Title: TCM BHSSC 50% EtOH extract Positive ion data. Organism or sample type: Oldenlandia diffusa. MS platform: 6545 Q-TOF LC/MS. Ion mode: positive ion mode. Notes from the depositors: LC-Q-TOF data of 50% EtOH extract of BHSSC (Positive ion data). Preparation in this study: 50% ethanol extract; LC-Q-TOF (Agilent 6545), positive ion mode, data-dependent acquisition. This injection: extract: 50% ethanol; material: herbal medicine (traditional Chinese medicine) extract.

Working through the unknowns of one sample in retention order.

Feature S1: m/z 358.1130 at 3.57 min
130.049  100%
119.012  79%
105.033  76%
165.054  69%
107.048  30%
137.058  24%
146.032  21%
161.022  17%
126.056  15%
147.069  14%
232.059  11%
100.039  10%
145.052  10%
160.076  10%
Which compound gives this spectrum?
Ion C15H20NO9+, likely [M+H]+ of C15H19NO9; structure open. Estimated probability 0.85.
Peaks:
100.039 C4H6NO2+
105.033 C7H5O+
107.048 C7H7O+
126.056 C6H8NO2+
130.049 C5H8NO3+
137.058 C8H9O2+
160.076 C10H10NO+
161.022 C9H5O3+
165.054 C9H9O3+
232.059 C12H10NO4+

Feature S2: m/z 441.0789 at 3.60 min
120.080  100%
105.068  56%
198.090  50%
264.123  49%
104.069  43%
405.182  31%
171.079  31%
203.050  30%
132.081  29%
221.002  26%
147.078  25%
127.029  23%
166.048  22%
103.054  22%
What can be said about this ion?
Fragments with one fitting formula: 132.081 C9H10N+, 120.080 C8H10N+, 104.069 C4H10NO2+. Commonly read as 120.080 (phenylalanine immonium), though other structures fit. No formula scored well. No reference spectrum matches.

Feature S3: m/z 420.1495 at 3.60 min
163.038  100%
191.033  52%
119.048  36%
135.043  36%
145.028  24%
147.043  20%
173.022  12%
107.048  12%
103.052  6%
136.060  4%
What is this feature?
Tentatively Apodanthoside (Not validated), COC(=O)C1=COC(OC2OC(CO)C(O)C(O)C2O)C2C(C(=O)O)C=CC12 or a related isomer (C17H22O11, [M+NH4]+). Estimated probability 0.57.
Peaks:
107.048 C7H7O+
119.048 C8H7O+
135.043 C8H7O2+
145.028 C9H5O2+
147.043 C9H7O2+
163.038 C9H7O3+
191.033 C10H7O4+

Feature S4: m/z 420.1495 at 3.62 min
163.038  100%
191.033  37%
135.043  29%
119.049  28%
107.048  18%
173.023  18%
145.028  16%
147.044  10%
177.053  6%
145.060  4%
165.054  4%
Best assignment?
Tentatively Apodanthoside (Not validated), COC(=O)C1=COC(OC2OC(CO)C(O)C(O)C2O)C2C(C(=O)O)C=CC12 or a related isomer (C17H22O11, [M+NH4]+). Estimated probability 0.57.
Peaks:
107.048 C7H7O+
119.049 C8H7O+
135.043 C8H7O2+
145.028 C9H5O2+
147.044 C9H7O2+
163.038 C9H7O3+
165.054 C9H9O3+
177.053 C10H9O3+
191.033 C10H7O4+

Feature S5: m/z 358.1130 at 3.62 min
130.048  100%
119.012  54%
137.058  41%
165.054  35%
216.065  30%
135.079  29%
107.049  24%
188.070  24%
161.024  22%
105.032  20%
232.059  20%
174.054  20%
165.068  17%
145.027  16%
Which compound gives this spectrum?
Ion C15H20NO9+, likely [M+H]+ of C15H19NO9; structure open. A better scan would help confirm this. Estimated probability 0.81.
Peaks:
105.032 C7H5O+
107.049 C7H7O+
130.048 C5H8NO3+
135.079 C9H11O+
137.058 C8H9O2+
145.027 C9H5O2+
161.024 C9H5O3+
165.054 C9H9O3+
165.068 C13H9+
174.054 C10H8NO2+
188.070 C11H10NO2+
216.065 C12H10NO3+
232.059 C12H10NO4+

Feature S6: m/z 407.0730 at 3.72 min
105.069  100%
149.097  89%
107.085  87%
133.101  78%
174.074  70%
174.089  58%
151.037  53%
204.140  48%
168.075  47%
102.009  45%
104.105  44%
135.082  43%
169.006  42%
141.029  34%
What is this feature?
Fragments with one fitting formula: 105.069 C8H9+. No formula scored well. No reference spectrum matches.

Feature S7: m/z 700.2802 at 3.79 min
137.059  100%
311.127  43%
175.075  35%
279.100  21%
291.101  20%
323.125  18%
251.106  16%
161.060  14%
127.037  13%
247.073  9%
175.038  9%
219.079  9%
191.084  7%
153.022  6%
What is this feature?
Tentatively COc1cc(C2Oc3c(OC)cc(C=CCOC4OC(CO)C(O)C(O)C4O)cc3C2CO)ccc1OC1OC(CO)C(O)C(O)C1O or a related isomer (C32H42O16, [M+NH4]+). Estimated probability 0.52.
Peaks:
127.037 C6H7O3+
137.059 C8H9O2+
161.060 C10H9O2+
175.038 C10H7O3+
175.075 C11H11O2+
191.084 C15H11+
219.079 C16H11O+
247.073 C17H11O2+
251.106 C17H15O2+
279.100 C18H15O3+
291.101 C19H15O3+
311.127 C19H19O4+
323.125 C20H19O4+

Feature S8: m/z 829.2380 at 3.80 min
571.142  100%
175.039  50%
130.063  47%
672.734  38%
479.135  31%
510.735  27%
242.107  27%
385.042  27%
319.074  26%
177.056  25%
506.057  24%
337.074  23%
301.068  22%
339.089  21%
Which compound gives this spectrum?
Ion C36H45O22+, likely [M+H]+ of C36H44O22; structure open. A better scan would help confirm this. Estimated probability 0.81.
Peaks:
175.039 C10H7O3+
301.068 C16H13O6+
337.074 C12H17O11+
339.089 C12H19O11+
571.142 C28H27O13+
Candidates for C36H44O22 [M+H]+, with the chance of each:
CC(=O)OCC1=CC(O)C2C(C(=O)OC3C(OC4OC=C5C(=O)OC6C=C(COC(C)=O)C4C56)OC(CO)C(O)C3O)=COC(OC3OC(CO)C(O)C(O)C3O)C12 (27%)
CC(=O)OCC1=CC(O)C2C(C(=O)OCC3OC(OC4OC=C5C(=O)OC6C=C(COC(C)=O)C4C56)C(O)C(O)C3O)=COC(OC3OC(CO)C(O)C(O)C3O)C12 (17%)
not listed (56%)

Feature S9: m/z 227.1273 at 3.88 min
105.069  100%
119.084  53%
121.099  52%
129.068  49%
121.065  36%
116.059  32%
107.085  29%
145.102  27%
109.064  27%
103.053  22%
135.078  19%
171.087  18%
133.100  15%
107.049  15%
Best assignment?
Ion C12H19O4+, likely [M+H]+ of C12H18O4; structure open. Estimated probability 0.76.
Peaks:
103.053 C8H7+
105.069 C8H9+
107.049 C7H7O+
107.085 C8H11+
109.064 C7H9O+
119.084 C9H11+
121.065 C8H9O+
145.102 C11H13+

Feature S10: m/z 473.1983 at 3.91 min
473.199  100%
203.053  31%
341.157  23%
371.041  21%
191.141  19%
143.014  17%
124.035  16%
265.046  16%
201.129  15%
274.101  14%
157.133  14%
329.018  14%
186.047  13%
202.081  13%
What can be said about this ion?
Losses from the precursor: C5H8O4 to 341.157. No formula scored well. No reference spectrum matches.

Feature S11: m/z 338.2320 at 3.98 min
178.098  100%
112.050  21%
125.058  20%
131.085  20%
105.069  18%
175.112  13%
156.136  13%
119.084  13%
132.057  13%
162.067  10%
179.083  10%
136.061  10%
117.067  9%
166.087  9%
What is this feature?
Best ion formula, uncertain: C19H32NO4+. Estimated probability 0.59.
Peaks:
105.069 C8H9+
119.084 C9H11+
131.085 C10H11+
166.087 C9H12NO2+
175.112 C12H15O+

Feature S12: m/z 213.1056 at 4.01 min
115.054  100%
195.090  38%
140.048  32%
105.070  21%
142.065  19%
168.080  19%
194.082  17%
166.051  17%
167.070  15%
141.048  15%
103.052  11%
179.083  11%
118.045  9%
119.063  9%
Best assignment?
Fragments with one fitting formula: 105.070 C8H9+. No formula scored well. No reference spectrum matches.

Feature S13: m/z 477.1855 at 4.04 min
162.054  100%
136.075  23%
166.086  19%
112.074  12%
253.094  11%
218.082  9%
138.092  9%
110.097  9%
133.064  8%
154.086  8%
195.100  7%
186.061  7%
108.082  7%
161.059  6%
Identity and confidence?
Fragments with one fitting formula: 138.092 C8H12NO+, 110.097 C7H12N+, 108.082 C7H10N+. No formula scored well. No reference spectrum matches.

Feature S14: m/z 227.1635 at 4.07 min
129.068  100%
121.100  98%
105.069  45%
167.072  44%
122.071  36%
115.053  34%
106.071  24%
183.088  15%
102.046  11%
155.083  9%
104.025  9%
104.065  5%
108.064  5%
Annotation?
Best ion formula, uncertain: C13H23O3+. A better scan would help confirm this. Estimated probability 0.80.
Peaks:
105.069 C8H9+
115.053 C9H7+
129.068 C10H9+

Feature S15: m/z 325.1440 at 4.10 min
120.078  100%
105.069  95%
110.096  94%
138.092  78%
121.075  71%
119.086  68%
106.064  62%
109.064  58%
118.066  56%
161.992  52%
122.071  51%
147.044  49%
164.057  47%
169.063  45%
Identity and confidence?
Best ion formula, uncertain: C20H21O4+. The call may need more than this one scan. Much of the strong signal is not assigned to this ion.
